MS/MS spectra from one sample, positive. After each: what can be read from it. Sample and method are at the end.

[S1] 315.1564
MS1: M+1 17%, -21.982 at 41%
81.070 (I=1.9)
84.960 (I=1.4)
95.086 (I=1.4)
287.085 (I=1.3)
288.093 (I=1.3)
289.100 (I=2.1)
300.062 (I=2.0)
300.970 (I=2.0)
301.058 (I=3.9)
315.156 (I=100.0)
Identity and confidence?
The ion is C17H24NaO4+. Another ion of the same compound would help confirm this. Elutes at 6.8 min. CE 40.

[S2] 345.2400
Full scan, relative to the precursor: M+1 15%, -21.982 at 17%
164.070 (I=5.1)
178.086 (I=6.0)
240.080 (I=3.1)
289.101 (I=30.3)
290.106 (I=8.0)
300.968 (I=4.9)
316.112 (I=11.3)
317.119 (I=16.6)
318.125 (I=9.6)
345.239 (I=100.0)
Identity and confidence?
Best ion formula, uncertain: C20H34NaO3+. Another ion of the same compound would help confirm this. Elutes at 6.8 min. CE 40.

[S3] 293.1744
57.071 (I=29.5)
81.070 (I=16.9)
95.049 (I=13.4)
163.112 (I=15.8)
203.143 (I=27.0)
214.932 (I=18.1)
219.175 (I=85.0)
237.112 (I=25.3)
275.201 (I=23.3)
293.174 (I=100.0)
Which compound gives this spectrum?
Best ion formula, uncertain: C17H25O4+. The spectrum may be mixed. Elutes at 6.8 min. CE 40.
Peaks: 57.071 C4H9+; 81.070 C6H9+; 95.049 C6H7O+ loss of C11H18O3; 163.112 C11H15O+ loss of C6H10O3; 203.143 C14H19O+ loss of C3H6O3; 219.175 C15H23O+ loss of C2H2O3; 237.112 C13H17O4+ loss of C4H8; 293.174 precursor

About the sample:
Organism: Triticum aestivum
Instrument: Thermo Q Exactive HF-X Orbitrap
Sample metadata: extract: 80% methanol; method: positive polarity, C18; strain: Zhoumai 22; material: grain; cultivar: ZM22; sample source: wheat grains
Project: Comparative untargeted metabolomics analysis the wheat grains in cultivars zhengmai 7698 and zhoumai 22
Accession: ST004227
